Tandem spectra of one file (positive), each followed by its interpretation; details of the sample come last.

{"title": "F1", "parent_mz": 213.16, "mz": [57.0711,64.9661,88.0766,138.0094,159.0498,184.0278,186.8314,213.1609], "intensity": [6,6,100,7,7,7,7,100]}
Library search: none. No confident formula. Low-mass fragments fit 88.0766 C4H10NO+. Observed at 27.0 min.

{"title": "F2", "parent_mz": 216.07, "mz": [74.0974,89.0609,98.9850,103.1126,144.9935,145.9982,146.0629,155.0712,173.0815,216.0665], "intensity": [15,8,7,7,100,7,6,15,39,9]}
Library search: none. No confident formula. Low-mass fragments fit 155.0712 C8H11O3+, 89.0609 C4H9O2+, 74.0974 C4H12N+. Observed at 33.3 min.

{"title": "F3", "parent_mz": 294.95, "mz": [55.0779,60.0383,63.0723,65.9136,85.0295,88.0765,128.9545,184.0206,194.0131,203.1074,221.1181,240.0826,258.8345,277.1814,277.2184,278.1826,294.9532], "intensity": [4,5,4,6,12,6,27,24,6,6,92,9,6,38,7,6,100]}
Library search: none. No confident formula. Low-mass fragments fit 88.0765 C4H10NO+, 85.0295 C4H5O2+. Observed at 40.7 min.

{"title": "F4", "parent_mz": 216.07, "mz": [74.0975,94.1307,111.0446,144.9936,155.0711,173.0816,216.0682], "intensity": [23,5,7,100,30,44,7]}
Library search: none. No confident formula. Low-mass fragments fit 155.0711 C8H11O3+, 111.0446 C6H7O2+, 74.0975 C4H12N+. Observed at 32.7 min.

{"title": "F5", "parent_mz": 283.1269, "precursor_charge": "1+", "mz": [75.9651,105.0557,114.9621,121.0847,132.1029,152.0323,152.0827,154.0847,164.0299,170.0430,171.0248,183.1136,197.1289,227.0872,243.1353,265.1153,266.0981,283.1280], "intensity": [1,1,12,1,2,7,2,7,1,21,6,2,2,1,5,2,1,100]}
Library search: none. No confident formula. Low-mass fragments fit 152.0827 C7H10N3O+, 132.1029 C6H14NO2+, 105.0557 C4H9O3+. Observed at 11.4 min.

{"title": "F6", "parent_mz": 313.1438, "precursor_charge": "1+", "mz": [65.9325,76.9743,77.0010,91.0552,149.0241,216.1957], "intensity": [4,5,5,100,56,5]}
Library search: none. No confident formula. Low-mass fragments fit 91.0552 C7H7+. Possible markers: 91.0552 (benzyl or tropylium). Observed at 14.9 min.

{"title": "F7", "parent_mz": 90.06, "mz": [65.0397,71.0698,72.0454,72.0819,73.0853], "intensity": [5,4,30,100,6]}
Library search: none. No confident formula. Observed at 11.2 min.

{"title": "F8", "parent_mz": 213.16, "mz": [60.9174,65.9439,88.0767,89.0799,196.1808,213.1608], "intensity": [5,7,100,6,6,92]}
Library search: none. No confident formula. Low-mass fragments fit 88.0767 C4H10NO+. Observed at 28.4 min.

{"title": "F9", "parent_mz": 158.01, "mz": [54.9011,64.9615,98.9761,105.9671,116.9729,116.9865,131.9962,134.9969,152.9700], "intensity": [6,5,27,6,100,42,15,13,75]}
Likely inorganic or metal-containing ion. Observed at 33.1 min.

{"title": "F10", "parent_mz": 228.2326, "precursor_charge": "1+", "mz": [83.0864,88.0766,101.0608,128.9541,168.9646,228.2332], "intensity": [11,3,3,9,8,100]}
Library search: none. No confident formula. Low-mass fragments fit 88.0766 C4H10NO+, 83.0864 C6H11+. Observed at 21.1 min.

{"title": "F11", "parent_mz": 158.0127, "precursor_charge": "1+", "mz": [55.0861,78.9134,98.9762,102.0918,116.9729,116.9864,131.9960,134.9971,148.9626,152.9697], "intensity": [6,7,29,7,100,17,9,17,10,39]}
Likely inorganic or metal-containing ion. Observed at 29.9 min.

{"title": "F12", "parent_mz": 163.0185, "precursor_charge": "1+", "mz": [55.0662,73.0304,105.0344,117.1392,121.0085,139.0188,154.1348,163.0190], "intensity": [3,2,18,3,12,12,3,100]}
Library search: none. No confident formula. Observed at 37.3 min.

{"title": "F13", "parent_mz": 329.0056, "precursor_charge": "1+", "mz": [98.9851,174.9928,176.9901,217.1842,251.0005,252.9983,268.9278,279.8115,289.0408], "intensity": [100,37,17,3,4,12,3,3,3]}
Best ion formula, uncertain: C9H19Cl3O4P+. The selected precursor is its M+2 isotope peak. Observed at 13.1 min.

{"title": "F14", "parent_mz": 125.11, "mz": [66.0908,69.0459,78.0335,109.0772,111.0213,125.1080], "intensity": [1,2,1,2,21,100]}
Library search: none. No confident formula. Low-mass fragments fit 109.0772 C6H9N2+. Observed at 41.6 min.

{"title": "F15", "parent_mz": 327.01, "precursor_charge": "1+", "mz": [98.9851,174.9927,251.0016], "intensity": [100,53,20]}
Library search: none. No confident formula. Observed at 21.2 min.

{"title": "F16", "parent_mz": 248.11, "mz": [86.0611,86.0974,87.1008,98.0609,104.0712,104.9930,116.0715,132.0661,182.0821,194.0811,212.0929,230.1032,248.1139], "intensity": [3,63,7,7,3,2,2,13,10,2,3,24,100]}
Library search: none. No confident formula. Low-mass fragments fit 98.0609 C5H8NO+, 86.0974 C5H12N+. Possible markers: 86.0974 (leucine or isoleucine immonium). Observed at 12.8 min.

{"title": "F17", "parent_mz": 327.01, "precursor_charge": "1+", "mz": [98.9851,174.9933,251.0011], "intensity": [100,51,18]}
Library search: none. No confident formula. Observed at 19.9 min.

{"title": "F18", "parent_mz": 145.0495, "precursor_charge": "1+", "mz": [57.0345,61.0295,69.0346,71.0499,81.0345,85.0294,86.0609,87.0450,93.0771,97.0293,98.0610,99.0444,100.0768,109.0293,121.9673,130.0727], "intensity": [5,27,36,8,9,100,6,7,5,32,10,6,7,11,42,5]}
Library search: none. No confident formula. Low-mass fragments fit 99.0444 C5H7O2+, 97.0293 C5H5O2+, 87.0450 C4H7O2+, 85.0294 C4H5O2+, 81.0345 C5H5O+, 71.0499 C4H7O+, 69.0346 C4H5O+, 57.0345 C3H5O+. Observed at 12.7 min.

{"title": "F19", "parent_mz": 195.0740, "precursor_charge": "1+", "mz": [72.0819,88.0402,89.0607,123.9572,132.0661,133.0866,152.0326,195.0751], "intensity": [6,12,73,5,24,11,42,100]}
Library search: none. No confident formula. Low-mass fragments fit 132.0661 C5H10NO3+, 89.0607 C4H9O2+, 88.0402 C3H6NO2+, 72.0819 C4H10N+. Possible markers: 89.0607 (polyethylene glycol unit). Observed at 11.8 min.

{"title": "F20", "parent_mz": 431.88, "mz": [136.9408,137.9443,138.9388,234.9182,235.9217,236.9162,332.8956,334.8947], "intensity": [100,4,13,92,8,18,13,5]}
Likely inorganic or metal-containing ion. Observed at 15.1 min.

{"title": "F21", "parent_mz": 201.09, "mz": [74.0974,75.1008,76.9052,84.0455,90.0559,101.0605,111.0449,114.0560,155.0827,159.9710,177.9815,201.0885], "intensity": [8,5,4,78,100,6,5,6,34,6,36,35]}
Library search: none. No confident formula. Low-mass fragments fit 155.0827 C7H11N2O2+, 114.0560 C5H8NO2+, 111.0449 C6H7O2+, 101.0605 C5H9O2+, 84.0455 C4H6NO+, 74.0974 C4H12N+. Possible markers: 84.0455 (glutamate or glutamine fragment). Observed at 14.3 min.

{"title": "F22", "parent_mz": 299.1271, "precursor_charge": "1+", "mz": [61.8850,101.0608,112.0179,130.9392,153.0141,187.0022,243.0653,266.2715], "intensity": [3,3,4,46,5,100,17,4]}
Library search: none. No confident formula. Observed at 24.4 min.

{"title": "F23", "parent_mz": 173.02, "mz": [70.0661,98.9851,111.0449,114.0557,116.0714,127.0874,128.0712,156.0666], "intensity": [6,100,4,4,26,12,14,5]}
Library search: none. No confident formula. Observed at 11.9 min.

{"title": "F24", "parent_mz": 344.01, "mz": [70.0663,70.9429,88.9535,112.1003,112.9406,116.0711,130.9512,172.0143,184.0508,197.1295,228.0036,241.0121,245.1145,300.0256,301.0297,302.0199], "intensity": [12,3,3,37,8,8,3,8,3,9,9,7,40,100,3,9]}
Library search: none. No confident formula. Low-mass fragments fit 116.0711 C5H10NO2+, 70.0663 C4H8N+. Observed at 12.2 min.

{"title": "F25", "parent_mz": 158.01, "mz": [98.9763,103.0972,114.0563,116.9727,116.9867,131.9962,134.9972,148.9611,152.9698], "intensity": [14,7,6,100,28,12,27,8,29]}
Likely inorganic or metal-containing ion. Observed at 30.5 min.

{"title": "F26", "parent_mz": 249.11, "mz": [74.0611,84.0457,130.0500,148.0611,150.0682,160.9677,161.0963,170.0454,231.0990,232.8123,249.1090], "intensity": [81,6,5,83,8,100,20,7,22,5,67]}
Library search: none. No confident formula. Low-mass fragments fit 130.0500 C5H8NO3+, 74.0611 C3H8NO+. Observed at 14.8 min.

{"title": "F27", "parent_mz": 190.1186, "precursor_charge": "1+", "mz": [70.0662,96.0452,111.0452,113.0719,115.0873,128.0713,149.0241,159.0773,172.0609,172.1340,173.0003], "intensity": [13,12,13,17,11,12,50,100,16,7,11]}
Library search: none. No confident formula. Low-mass fragments fit 159.0773 C6H11N2O3+, 128.0713 C6H10NO2+, 115.0873 C5H11N2O+, 113.0719 C5H9N2O+, 70.0662 C4H8N+. Observed at 11.4 min.

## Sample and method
Species: Mycobacterium_sp
Mass spectrometer: Q Exactive
Preparation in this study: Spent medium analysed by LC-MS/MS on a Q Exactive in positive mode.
Method: Q Exactive, positive mode, LC-MS/MS
Strain: URHB0044
Treatment: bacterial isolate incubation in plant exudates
Material: spent medium
Project: Avena isolates exudates uptake
